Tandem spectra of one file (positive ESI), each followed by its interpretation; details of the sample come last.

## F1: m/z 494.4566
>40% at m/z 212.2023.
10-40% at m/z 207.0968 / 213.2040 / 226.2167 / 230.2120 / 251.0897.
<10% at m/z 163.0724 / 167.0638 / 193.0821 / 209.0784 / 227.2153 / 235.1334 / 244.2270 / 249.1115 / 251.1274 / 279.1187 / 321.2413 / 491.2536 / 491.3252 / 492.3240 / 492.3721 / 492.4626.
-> Ion formula C31H60NO3+; adduct and structure open. This scan alone may not settle the call. Eluted at 6.8 min.

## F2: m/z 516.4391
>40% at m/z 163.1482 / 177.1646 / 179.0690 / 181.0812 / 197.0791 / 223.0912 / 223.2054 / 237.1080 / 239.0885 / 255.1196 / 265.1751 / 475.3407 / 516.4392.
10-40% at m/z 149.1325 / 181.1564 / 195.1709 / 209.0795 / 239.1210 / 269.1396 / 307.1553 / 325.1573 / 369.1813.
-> Ion formula C31H59NNaO3+; adduct and structure open. Another ion of the same compound would help confirm this. Eluted at 6.8 min.

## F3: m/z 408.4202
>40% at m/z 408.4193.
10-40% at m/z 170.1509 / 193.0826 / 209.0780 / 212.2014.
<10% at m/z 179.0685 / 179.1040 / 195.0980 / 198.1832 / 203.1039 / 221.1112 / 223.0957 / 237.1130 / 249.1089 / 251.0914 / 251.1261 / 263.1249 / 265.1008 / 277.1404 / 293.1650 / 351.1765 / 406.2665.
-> Ion formula C27H54NO+; adduct and structure open. This scan alone may not settle the call. Eluted at 6.8 min.

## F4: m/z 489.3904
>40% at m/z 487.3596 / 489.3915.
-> Ion formula probably C29H54NaO4+. Another ion of the same compound would help confirm this. Eluted at 6.9 min.

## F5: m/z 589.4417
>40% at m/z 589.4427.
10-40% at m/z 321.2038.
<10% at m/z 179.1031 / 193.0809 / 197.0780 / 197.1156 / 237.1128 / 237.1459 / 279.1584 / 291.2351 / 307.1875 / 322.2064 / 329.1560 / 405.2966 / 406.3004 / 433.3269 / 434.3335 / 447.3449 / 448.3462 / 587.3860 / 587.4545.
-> C34H62NaO6+; most likely C34H62O6 as [M+Na]+. No structure assigned. This scan alone may not settle the call. (p = 0.72). Eluted at 7.0 min.
Assigned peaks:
- 179.1031 = C9H16NaO2+
- 197.0780 = C8H14NaO4+
- 237.1459 = C12H22NaO3+
- 279.1584 = C16H23O4+
- 307.1875 = C16H28NaO4+
- 321.2038 = C17H30NaO4+
- 405.2966 = C23H42NaO4+
- 433.3269 = C25H46NaO4+
- 447.3449 = C26H48NaO4+
- 589.4427 = C34H62NaO6+ (precursor)

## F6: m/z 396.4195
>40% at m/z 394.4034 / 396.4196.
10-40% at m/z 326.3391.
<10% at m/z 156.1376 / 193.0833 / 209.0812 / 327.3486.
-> Ion formula probably C26H54NO+. This scan alone may not settle the call. Eluted at 7.1 min.

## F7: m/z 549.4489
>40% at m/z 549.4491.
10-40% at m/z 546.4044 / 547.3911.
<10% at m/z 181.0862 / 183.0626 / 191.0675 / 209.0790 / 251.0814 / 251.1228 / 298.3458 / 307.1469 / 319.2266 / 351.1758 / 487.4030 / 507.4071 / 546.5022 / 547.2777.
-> Ion formula probably C32H62NaO5+. Another ion of the same compound would help confirm this. Eluted at 7.1 min.

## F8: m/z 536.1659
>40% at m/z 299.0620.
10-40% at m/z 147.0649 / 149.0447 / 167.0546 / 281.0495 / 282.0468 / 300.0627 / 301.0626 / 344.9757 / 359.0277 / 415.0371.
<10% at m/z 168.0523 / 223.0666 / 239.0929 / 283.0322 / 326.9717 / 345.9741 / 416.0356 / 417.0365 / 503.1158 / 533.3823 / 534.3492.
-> Low-mass fragments fit 149.0447 C5H9O5+, 147.0649 C6H11O4+. Formula: undetermined. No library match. Eluted at 7.1 min.

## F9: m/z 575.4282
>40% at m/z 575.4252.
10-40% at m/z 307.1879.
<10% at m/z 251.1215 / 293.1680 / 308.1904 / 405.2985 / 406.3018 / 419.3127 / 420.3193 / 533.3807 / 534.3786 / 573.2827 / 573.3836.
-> Ion formula probably C33H60NaO6+. (p = 0.51). Eluted at 7.3 min.
Assigned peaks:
- 307.1879 = C16H28NaO4+
- 405.2985 = C25H41O4+
- 419.3127 = C24H44NaO4+
- 533.3807 = C30H54NaO6+ (C3H6 lost)
- 575.4252 = C33H60NaO6+ (precursor)

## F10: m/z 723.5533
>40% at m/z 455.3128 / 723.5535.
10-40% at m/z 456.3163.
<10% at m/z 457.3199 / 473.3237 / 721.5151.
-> [M+Na]+ of C44H76O6; probably CCCCCCCCC=CCCCCCCCCCC(=O)OC1CCC2(C)C(C1)CC(O)C1C2CC(O)C2(C)C(C(C)CCC(=O)O)CCC12 or a near isomer. Likely class: Steroids and steroid derivatives. Another ion of the same compound would help confirm this. (p = 0.88). Eluted at 7.3 min.
Assigned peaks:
- 455.3128 = C27H44NaO4+
- 473.3237 = C27H46NaO5+
- 723.5535 = C44H76NaO6+ (precursor)

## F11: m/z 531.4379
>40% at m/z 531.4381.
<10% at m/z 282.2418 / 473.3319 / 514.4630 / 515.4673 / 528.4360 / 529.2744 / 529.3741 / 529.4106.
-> Ion formula C32H60NaO4+; adduct and structure open. Another ion of the same compound would help confirm this. Eluted at 7.3 min.

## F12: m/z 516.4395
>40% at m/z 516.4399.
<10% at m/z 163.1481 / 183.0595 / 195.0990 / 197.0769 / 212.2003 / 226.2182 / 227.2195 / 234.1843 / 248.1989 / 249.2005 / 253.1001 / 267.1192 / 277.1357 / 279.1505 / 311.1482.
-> C31H59NNaO3+; most likely C31H59NO3 as [M+Na]+. No structure assigned. This scan alone may not settle the call. (p = 0.80). Eluted at 7.3 min.
Assigned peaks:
- 163.1481 = C12H19+
- 195.0990 = C9H16NaO3+
- 212.2003 = C13H26NO+
- 234.1843 = C15H24NO+
- 248.1989 = C14H27NNaO+
- 516.4399 = C31H59NNaO3+ (precursor)

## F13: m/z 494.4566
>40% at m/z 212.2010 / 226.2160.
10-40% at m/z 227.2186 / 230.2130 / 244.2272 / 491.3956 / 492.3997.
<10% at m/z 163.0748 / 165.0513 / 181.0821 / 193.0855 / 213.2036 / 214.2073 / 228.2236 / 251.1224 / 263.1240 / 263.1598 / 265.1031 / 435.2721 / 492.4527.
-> Ion formula probably C31H60NO3+. (p = 0.71). Eluted at 7.3 min.
Assigned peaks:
- 163.0748 = C10H11O2+
- 212.2010 = C13H26NO+
- 226.2160 = C14H28NO+
- 244.2272 = C14H30NO2+

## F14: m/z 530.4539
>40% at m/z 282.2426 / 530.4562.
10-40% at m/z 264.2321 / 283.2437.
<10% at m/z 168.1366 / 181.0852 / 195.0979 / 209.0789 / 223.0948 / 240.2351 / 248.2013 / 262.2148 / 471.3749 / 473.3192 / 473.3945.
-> Probably Cer 32:2;O2, C32H61NO3, as [M+Na]+. Another ion of the same compound would help confirm this. (p = 0.76). Eluted at 7.4 min.
Assigned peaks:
- 168.1366 = C8H19NNaO+
- 181.0852 = C10H13O3+
- 248.2013 = C16H26NO+
- 264.2321 = C17H30NO+
- 282.2426 = C17H32NO2+
- 473.3945 = C29H54NaO3+ (C3H7N lost)
- 530.4562 = C32H61NNaO3+ (precursor)

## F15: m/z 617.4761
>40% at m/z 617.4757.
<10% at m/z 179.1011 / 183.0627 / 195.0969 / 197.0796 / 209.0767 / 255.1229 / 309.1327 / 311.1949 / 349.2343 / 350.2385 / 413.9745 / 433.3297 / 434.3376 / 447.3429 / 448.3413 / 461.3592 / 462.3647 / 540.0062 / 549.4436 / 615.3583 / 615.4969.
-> Ion formula probably C36H66NaO6+. This scan alone may not settle the call. (p = 0.76). Eluted at 7.5 min.
Assigned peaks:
- 183.0627 = C7H12NaO4+
- 197.0796 = C10H13O4+
- 255.1229 = C13H19O5+
- 349.2343 = C19H34NaO4+
- 433.3297 = C27H45O4+
- 434.3376 = C27H46O4+•
- 447.3429 = C26H48NaO4+
- 461.3592 = C27H50NaO4+
- 617.4757 = C36H66NaO6+ (precursor)

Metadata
Mass spectrometer: maXis
Study design: Synthetic mixtures of acyl esters were made by esterification with fatty acids of different chain lengths and analysed by LC-MS/MS to create reference MS/MS spectra. These spectra support reverse metabolomics searches of public data. No biological comparison is designed.
Run details: run type: standard; method: LC-MS/MS, maXis Q-ToF, positive mode; material: synthetic acyl ester mixture with fatty acid C17:1
Dataset: Synthetic mixtures of acyl esters
